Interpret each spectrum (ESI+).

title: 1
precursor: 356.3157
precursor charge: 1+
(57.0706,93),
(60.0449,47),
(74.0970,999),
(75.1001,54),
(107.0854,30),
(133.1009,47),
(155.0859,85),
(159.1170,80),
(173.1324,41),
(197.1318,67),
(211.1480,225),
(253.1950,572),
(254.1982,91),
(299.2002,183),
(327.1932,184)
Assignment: Composition C21H42NO3+; not identified further. Some main peaks are unassigned, so the spectrum may be mixed. Elutes at 8.1 min.

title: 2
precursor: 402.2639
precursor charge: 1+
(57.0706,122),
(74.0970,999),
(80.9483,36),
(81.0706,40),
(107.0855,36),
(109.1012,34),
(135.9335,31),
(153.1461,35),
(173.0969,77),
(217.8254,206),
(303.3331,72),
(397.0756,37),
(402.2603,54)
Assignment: Candidate ion formulas, none certain: C24H36NO4+ (45% of fragment height). Top candidate: [M+H]+ of C24H35NO4. Assuming C24H36NO4+: peaks explained: 173.0969 C12H13O+, 81.0706 C6H9+, 74.0970 C4H12N+, 57.0706 C4H9+. Elutes at 8.4 min.

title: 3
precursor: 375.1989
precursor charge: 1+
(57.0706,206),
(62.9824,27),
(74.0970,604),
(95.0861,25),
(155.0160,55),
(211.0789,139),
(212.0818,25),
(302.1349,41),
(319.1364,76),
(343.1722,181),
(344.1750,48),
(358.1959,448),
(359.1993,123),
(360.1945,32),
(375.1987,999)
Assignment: Losses from the precursor: C4H8 to 319.1364. Small ions: 74.0970 C4H12N+. Elutes at 8.2 min.

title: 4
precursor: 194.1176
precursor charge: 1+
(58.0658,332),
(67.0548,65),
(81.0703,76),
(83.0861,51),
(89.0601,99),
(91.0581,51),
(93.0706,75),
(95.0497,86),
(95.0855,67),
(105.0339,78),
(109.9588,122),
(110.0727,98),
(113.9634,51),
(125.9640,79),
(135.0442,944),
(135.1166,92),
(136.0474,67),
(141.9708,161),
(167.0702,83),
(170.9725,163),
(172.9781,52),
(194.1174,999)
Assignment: C11H16NO2+; most likely C11H15NO2 as [M+H]+. No structure assigned. Elutes at 8.4 min.
Peak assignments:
- 194.1174 C11H16NO2+ (precursor)
- 135.1166 C10H15+ (CHNO2 lost)
- 135.0442 C8H7O2+ (C3H9N lost)
- 105.0339 C7H5O+ (C4H11NO lost)
- 95.0855 C7H11+ (C4H5NO2 lost)
- 95.0497 C6H7O+ (C5H9NO lost)
- 93.0706 C7H9+ (C4H7NO2 lost)
- 83.0861 C6H11+ (C5H5NO2 lost)
- 81.0703 C6H9+ (C5H7NO2 lost)
- 67.0548 C5H7+ (C6H9NO2 lost)
- 58.0658 C3H8N+ (C8H8O2 lost)

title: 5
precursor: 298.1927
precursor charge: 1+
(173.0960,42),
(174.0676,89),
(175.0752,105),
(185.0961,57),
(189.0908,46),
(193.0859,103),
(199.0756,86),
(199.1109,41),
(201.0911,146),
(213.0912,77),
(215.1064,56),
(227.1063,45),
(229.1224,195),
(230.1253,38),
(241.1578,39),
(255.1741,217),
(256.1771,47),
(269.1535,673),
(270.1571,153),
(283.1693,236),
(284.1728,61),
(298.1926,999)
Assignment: Small ions: 173.0960 C12H13O+. Elutes at 8.3 min.

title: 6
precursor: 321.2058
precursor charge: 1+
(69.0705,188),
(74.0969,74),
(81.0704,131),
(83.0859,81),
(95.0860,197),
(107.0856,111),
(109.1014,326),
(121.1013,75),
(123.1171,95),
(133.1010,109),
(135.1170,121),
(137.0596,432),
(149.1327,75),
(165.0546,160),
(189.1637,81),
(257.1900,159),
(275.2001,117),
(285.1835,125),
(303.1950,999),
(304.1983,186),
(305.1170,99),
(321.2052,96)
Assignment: C19H29O4+; most likely C19H28O4 as [M+H]+. No structure assigned. Elutes at 8.3 min.
Peak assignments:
- 321.2052 C19H29O4+ (precursor)
- 257.1900 C18H25O+ (CH2O2 + H2O lost)
- 189.1637 C14H21+ (C5H8O4 lost)
- 165.0546 C9H9O3+ (C10H20O lost)
- 149.1327 C11H17+ (C8H12O4 lost)
- 137.0596 C8H9O2+ (C11H20O2 lost)
- 135.1170 C10H15+ (C9H14O4 lost)
- 123.1171 C9H15+ (C10H14O4 lost)
- 109.1014 C8H13+
- 107.0856 C8H11+
- 95.0860 C7H11+
- 83.0859 C6H11+
- 81.0704 C6H9+
- 69.0705 C5H9+
Chance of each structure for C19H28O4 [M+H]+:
- 3-HYDROXY-4-(SUCCIN-2-YL)-CARYOLANE delta-LACTONE, CC12CCC3C(CC3(C)C)C3(C1)OC(=O)CC(C(=O)O)C3CC2: 20%
- CC1=C2CC(=O)CCC3C(C)(C)CCCC3(C)CC2(O)OC1=O: 5%
- something else: 75%

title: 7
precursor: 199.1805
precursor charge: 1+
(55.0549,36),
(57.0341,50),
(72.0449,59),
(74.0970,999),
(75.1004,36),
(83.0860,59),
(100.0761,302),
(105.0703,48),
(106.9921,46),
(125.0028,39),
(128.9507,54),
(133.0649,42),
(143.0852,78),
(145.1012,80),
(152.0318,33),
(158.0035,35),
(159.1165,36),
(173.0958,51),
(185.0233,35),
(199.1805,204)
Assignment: C11H23N2O+; most likely C11H22N2O as [M+H]+. No structure assigned. Likely class: Organic carbonic acids and derivatives. A better scan would help confirm this. Elutes at 8.3 min.
Peak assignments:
- 199.1805 C11H23N2O+ (precursor)
- 105.0703 C8H9+ (C3H14N2O lost)
- 100.0761 C5H10NO+ (C6H13N lost)
- 83.0860 C6H11+ (C5H12N2O lost)
- 74.0970 C4H12N+ (C7H11NO lost)
- 72.0449 C3H6NO+ (C8H17N lost)
- 57.0341 C3H5O+ (C8H18N2 lost)
Chance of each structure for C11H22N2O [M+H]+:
- 3-cyclohexyl-1,1-diethylurea, CCN(CC)C(=O)NC1CCCCC1: 41%
- something else: 59%

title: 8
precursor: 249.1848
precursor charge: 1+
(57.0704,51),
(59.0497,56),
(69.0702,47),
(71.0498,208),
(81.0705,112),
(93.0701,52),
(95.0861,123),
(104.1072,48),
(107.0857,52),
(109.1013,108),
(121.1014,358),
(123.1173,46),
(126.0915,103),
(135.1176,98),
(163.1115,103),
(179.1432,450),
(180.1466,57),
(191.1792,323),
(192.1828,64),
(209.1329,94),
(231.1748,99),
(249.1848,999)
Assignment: C16H25O2+; most likely C16H24O2 as [M+H]+. No structure assigned. Elutes at 8.1 min.
Peak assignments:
- 249.1848 C16H25O2+ (precursor)
- 231.1748 C16H23O+ (H2O lost)
- 191.1792 C14H23+ (C2H2O2 lost)
- 179.1432 C12H19O+ (C4H6O lost)
- 163.1115 C11H15O+ (C5H10O lost)
- 135.1176 C10H15+ (C6H10O2 lost)
- 123.1173 C9H15+ (C7H10O2 lost)
- 109.1013 C8H13+ (C8H12O2 lost)
- 107.0857 C8H11+ (C8H14O2 lost)
- 95.0861 C7H11+ (C9H14O2 lost)
- 93.0701 C7H9+ (C9H16O2 lost)
- 81.0705 C6H9+ (C10H16O2 lost)
- 71.0498 C4H7O+ (C12H18O lost)
- 69.0702 C5H9+ (C11H16O2 lost)
- 59.0497 C3H7O+ (C13H18O lost)
- 57.0704 C4H9+ (C12H16O2 lost)

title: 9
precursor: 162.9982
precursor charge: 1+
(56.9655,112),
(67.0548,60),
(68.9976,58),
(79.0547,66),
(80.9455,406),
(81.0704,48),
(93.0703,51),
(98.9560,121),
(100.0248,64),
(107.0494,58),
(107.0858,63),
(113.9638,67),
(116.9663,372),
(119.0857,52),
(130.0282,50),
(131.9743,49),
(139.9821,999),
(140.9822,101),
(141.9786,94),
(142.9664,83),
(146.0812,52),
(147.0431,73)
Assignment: Reads as inorganic or metal-containing ion. A better scan would help confirm this. Elutes at 8.3 min.

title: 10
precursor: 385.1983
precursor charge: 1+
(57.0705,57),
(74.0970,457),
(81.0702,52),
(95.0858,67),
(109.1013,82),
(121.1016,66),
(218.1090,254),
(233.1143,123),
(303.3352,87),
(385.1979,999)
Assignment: Composition C21H30NaO5+; not identified further. A better scan would help confirm this. Elutes at 8.3 min.

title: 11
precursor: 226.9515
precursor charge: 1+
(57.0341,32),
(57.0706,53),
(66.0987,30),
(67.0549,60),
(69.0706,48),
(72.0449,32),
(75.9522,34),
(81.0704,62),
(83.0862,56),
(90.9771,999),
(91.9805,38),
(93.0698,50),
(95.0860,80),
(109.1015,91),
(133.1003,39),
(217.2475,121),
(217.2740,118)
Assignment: Probably not a sample metabolite as such: salt cluster ion, C3H3O6Na4+. A better scan would help confirm this. Elutes at 8.5 min.

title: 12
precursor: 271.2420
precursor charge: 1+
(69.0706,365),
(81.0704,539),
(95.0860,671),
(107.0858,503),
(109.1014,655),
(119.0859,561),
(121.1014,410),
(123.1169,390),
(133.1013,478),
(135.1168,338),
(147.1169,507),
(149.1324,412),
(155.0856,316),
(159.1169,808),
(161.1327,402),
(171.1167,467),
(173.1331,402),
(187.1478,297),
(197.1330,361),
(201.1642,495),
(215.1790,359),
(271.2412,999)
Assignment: Losses from the precursor: C4H8 to 215.1790. Small ions: 173.1331 C13H17+, 161.1327 C12H17+, 159.1169 C12H15+, 149.1324 C11H17+, 147.1169 C11H15+, 135.1168 C10H15+, 123.1169 C9H15+, 119.0859 C9H11+, 109.1014 C8H13+, 107.0858 C8H11+, 95.0860 C7H11+, 81.0704 C6H9+. Elutes at 8.2 min.

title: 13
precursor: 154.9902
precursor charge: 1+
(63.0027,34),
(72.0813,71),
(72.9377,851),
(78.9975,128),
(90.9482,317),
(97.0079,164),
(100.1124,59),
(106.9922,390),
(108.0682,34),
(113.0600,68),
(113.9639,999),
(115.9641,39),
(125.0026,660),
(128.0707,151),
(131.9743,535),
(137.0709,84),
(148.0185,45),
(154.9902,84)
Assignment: Probably not a sample metabolite as such: iron adduct ion, FeC4H7N2O+. Elutes at 8.5 min.

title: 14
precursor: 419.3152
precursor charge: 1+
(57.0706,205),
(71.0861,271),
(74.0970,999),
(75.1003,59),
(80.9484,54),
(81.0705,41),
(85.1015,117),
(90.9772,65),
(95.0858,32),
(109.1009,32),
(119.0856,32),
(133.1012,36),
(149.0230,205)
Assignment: C26H43O4+; most likely C26H42O4 as [M+H]+. No structure assigned. Some main peaks are unassigned, so the spectrum may be mixed. Elutes at 8.3 min.

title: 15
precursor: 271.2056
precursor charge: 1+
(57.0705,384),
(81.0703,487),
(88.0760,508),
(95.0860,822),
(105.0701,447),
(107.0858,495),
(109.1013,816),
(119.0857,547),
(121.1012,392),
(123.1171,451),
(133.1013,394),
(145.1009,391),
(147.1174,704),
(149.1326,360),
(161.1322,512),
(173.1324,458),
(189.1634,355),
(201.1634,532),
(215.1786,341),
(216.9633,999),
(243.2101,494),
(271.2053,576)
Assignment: Small ions: 173.1324 C13H17+, 149.1326 C11H17+, 147.1174 C11H15+, 123.1171 C9H15+, 119.0857 C9H11+, 109.1013 C8H13+, 107.0858 C8H11+, 105.0701 C8H9+, 95.0860 C7H11+, 81.0703 C6H9+. Elutes at 8.3 min.

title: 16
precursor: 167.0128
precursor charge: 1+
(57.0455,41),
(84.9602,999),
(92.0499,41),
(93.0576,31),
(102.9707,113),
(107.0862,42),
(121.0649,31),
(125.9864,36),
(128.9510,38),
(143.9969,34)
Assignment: Reads as inorganic or metal-containing ion. Elutes at 8.4 min.

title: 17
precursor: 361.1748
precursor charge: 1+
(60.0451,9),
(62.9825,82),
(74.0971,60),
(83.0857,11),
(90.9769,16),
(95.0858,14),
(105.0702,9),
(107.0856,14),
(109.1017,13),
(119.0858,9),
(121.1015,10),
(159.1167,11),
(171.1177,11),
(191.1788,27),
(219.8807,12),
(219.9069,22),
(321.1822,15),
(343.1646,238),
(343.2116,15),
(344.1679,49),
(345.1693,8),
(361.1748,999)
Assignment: Losses from the precursor: H2O to 343.1646. Small ions: 109.1017 C8H13+, 107.0856 C8H11+, 95.0858 C7H11+. Elutes at 8.5 min.

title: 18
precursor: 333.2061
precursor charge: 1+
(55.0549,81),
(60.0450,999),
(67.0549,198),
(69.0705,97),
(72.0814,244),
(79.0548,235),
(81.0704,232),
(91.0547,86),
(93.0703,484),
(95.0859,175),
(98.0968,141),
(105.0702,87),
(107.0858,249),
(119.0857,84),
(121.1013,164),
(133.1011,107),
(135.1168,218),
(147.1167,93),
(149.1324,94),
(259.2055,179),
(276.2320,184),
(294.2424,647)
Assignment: C20H29O4+; most likely C20H28O4 as [M+H]+. No structure assigned. Elutes at 8.3 min.
Peak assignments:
- 259.2055 C18H27O+ (C2H2O3 lost)
- 149.1324 C11H17+ (C9H12O4 lost)
- 147.1167 C11H15+ (C9H14O4 lost)
- 135.1168 C10H15+ (C10H14O4 lost)
- 119.0857 C9H11+
- 107.0858 C8H11+
- 105.0702 C8H9+
- 95.0859 C7H11+
- 93.0703 C7H9+
- 91.0547 C7H7+
- 81.0704 C6H9+
- 79.0548 C6H7+
- 69.0705 C5H9+
- 67.0549 C5H7+
- 55.0549 C4H7+

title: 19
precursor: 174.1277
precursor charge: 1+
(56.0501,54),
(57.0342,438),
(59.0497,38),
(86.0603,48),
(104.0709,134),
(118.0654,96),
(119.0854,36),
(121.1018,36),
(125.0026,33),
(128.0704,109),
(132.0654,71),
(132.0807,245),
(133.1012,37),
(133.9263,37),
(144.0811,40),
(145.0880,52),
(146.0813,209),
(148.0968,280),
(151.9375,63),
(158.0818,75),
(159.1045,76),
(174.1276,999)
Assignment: Tentative composition C12H16N+. Elutes at 8.5 min.

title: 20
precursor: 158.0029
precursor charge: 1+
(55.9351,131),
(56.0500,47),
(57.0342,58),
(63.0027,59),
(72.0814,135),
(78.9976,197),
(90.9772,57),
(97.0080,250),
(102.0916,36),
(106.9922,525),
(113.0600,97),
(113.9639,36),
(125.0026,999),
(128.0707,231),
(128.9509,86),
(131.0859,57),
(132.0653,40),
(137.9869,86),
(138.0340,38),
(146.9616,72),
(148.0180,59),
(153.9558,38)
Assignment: Unknown. Elutes at 8.4 min.

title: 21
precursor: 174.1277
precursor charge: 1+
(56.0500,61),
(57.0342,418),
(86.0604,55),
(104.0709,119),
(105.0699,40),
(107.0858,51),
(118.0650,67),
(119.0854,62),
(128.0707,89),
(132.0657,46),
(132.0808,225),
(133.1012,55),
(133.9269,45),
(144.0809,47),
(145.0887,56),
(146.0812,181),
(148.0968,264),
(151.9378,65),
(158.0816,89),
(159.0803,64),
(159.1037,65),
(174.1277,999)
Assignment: Tentative composition C12H16N+. Elutes at 8.1 min.

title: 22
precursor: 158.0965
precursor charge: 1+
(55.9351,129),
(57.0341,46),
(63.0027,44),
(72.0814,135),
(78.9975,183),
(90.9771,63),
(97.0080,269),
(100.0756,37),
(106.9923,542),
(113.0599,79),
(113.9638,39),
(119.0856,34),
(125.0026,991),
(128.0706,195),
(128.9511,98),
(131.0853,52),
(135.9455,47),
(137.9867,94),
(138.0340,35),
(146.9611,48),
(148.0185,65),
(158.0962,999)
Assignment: No confident match or formula. Elutes at 8.2 min.

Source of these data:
Source given for the study: environmental samples
Instrument: Q Exactive HF
Preparation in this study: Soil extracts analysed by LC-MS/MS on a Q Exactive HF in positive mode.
Material: forest soil
Setting: forest
Method: positive mode LC-MS/MS, Q Exactive HF
Study: Tuebingen Forest Soil Meta-Metabolome
